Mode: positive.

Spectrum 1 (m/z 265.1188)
85.065 51 C5H9O+ (loss of C8H8N2O3)
93.070 73 C7H9+ from *Cc1ccccc1
95.050 47 C6H7O+ (loss of C7H10N2O3)
99.044 100 C5H7O2+ (loss of C8H10N2O2)
105.070 54 C8H9+ (loss of C5H8N2O4)
109.065 45 C7H9O+ (loss of C6H8N2O3)
119.086 47 C9H11+ (loss of C4H6N2O4)
121.102 51
135.081 46 C9H11O+ (loss of C4H6N2O3)
147.080 45 C10H11O+ (loss of C3H6N2O3)
187.112 41
191.070 63 C11H11O3+ (loss of C2H6N2O)
205.122 57
247.133 83
ID: Likely Phenylacetylglutamine, NC(=O)CCC(NC(=O)Cc1ccccc1)C(=O)O (C13H16N2O4, [M+H]+). Class: Carboxylic acids and derivatives. A better scan would help confirm this. Eluted at 3.0 min.
Chance of each structure for C13H16N2O4 [M+H]+: 0.75 Phenylacetylglutamine, NC(=O)CCC(NC(=O)Cc1ccccc1)C(=O)O; 0.25 other

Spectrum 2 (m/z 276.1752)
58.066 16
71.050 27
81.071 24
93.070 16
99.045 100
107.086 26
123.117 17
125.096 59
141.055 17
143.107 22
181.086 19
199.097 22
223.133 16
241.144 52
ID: Tentative composition C20H22N+. This spectrum alone may not be enough to confirm it. Some main peaks are unassigned, so the spectrum may be mixed. Eluted at 3.0 min.

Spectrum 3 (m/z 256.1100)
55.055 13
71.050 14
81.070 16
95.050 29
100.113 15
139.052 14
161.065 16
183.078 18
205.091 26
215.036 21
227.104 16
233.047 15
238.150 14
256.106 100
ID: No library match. No confident formula. Low-mass fragments fit 100.113 C6H14N+, 81.070 C6H9+, 71.050 C4H7O+, 55.055 C4H7+. Eluted at 3.0 min.

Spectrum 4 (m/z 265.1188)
81.070 49 C6H9+ (loss of C7H8N2O4)
85.065 43 C5H9O+ (loss of C8H8N2O3)
93.070 72 C7H9+ from *Cc1ccccc1
95.050 51 C6H7O+ (loss of C7H10N2O3)
99.044 100 C5H7O2+ (loss of C8H10N2O2)
105.070 57 C8H9+ (loss of C5H8N2O4)
109.065 51 C7H9O+ (loss of C6H8N2O3)
121.101 49
135.081 45 C9H11O+ (loss of C4H6N2O3)
145.065 44 C10H9O+ (loss of C3H8N2O3)
187.112 43
191.070 96 C11H11O3+ (loss of C2H6N2O)
205.122 64
247.133 95
ID: Likely Phenylacetylglutamine, NC(=O)CCC(NC(=O)Cc1ccccc1)C(=O)O (C13H16N2O4, [M+H]+). Class: Carboxylic acids and derivatives. A better scan would help confirm this. Eluted at 3.0 min.
Chance of each structure for C13H16N2O4 [M+H]+: 0.75 Phenylacetylglutamine, NC(=O)CCC(NC(=O)Cc1ccccc1)C(=O)O; 0.25 other

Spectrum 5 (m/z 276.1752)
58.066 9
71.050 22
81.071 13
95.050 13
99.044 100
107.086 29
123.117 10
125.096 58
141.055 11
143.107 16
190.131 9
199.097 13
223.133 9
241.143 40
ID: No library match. No confident formula. Low-mass fragments fit 123.117 C9H15+, 81.071 C6H9+, 71.050 C4H7O+, 58.066 C3H8N+. Eluted at 3.0 min.

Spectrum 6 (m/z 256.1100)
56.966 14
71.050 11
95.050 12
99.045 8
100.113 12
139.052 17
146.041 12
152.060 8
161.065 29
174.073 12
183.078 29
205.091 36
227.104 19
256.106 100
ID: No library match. No confident formula. Low-mass fragments fit 100.113 C6H14N+, 71.050 C4H7O+. Eluted at 3.0 min.

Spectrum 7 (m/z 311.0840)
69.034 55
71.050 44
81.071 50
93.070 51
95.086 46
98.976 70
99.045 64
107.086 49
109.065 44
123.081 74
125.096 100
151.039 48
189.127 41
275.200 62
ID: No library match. No confident formula. Low-mass fragments fit 107.086 C8H11+, 95.086 C7H11+, 93.070 C7H9+, 81.071 C6H9+, 71.050 C4H7O+, 69.034 C4H5O+. Eluted at 3.0 min.

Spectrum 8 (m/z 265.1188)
93.070 37 C7H9+ (loss of C6H8N2O4)
95.050 24 C6H7O+ (loss of C7H10N2O3)
99.044 52 C5H7O2+ (loss of C8H10N2O2)
105.070 25 C8H9+ (loss of C5H8N2O4)
109.065 26 C7H9O+ (loss of C6H8N2O3)
117.070 48 C9H9+ (loss of C4H8N2O4)
145.065 87 C10H9O+ (loss of C3H8N2O3)
173.060 100 C11H9O2+ (loss of C2H8N2O2)
190.062 37 C11H10O3+•
191.070 39 C11H11O3+ (loss of C2H6N2O)
205.086 93 C12H13O3+ (loss of CH4N2O)
205.122 26
217.086 54
247.132 41
ID: Tentative composition C13H17N2O4+. Eluted at 3.0 min.

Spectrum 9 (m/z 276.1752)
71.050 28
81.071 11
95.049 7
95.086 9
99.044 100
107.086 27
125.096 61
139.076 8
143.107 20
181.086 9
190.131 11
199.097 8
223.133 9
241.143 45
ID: Tentative composition C20H22N+. This spectrum alone may not be enough to confirm it. Some main peaks are unassigned, so the spectrum may be mixed. Eluted at 3.0 min.

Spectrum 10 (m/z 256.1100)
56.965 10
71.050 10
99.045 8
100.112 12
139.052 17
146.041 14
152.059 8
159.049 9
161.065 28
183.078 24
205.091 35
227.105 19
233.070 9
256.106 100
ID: Likely calcium adduct ion: CaC10H20N2O3+. Eluted at 3.0 min.

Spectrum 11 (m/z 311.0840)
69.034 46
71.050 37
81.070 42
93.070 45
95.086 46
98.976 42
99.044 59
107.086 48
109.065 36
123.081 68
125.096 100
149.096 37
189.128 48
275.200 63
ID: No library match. No confident formula. Low-mass fragments fit 107.086 C8H11+, 95.086 C7H11+, 93.070 C7H9+, 81.070 C6H9+, 71.050 C4H7O+, 69.034 C4H5O+. Eluted at 3.0 min.

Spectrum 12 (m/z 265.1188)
93.070 16 C7H9+ (loss of C6H8N2O4)
99.044 22 C5H7O2+ (loss of C8H10N2O2)
115.054 25 C9H7+ (loss of C4H10N2O4)
117.070 50 C9H9+ (loss of C4H8N2O4)
145.065 97 C10H9O+ (loss of C3H8N2O3)
156.057 18 C11H8O+•
173.060 100 C11H9O2+ (loss of C2H8N2O2)
190.062 40 C11H10O3+•
191.070 17 C11H11O3+ (loss of C2H6N2O)
203.070 20 C12H11O3+ (loss of CH6N2O)
205.086 87 C12H13O3+ (loss of CH4N2O)
205.121 14
217.086 62
247.133 22
ID: Ion C13H17N2O4+, likely [M+H]+ of C13H16N2O4; structure open. Eluted at 3.0 min.

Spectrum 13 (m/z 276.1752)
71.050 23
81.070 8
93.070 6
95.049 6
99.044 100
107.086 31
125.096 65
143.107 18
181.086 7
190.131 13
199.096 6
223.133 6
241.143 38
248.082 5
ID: Tentative composition C20H22N+. This spectrum alone may not be enough to confirm it. Some main peaks are unassigned, so the spectrum may be mixed. Eluted at 3.0 min.

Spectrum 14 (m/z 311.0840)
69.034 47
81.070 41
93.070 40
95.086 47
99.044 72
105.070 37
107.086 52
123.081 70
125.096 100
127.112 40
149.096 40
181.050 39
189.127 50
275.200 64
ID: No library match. No confident formula. Low-mass fragments fit 107.086 C8H11+, 105.070 C8H9+, 95.086 C7H11+, 93.070 C7H9+, 81.070 C6H9+, 69.034 C4H5O+. Eluted at 3.0 min.

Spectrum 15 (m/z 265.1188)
93.070 15 C7H9+ (loss of C6H8N2O4)
99.044 20 C5H7O2+ (loss of C8H10N2O2)
105.070 14 C8H9+ (loss of C5H8N2O4)
115.054 19 C9H7+ (loss of C4H10N2O4)
117.070 40 C9H9+ (loss of C4H8N2O4)
145.065 86 C10H9O+ (loss of C3H8N2O3)
156.057 18 C11H8O+•
173.060 100 C11H9O2+ (loss of C2H8N2O2)
190.062 35 C11H10O3+•
191.070 15 C11H11O3+ (loss of C2H6N2O)
203.070 21 C12H11O3+ (loss of CH6N2O)
205.086 90 C12H13O3+ (loss of CH4N2O)
217.086 56
247.132 21
ID: Ion C13H17N2O4+, likely [M+H]+ of C13H16N2O4; structure open. Eluted at 3.0 min.

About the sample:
Source given for the study: chemicals
MS platform: Q Exactive Plus
Study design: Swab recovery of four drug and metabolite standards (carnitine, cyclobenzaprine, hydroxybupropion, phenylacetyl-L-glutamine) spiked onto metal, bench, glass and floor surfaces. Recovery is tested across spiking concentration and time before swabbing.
Setting: Floor surface
Material: phenylacetyl L-glutamine
Dose: 1 uM
Time: 10080 min
Data set: Swabbing Project Massive Documents data
Keywords: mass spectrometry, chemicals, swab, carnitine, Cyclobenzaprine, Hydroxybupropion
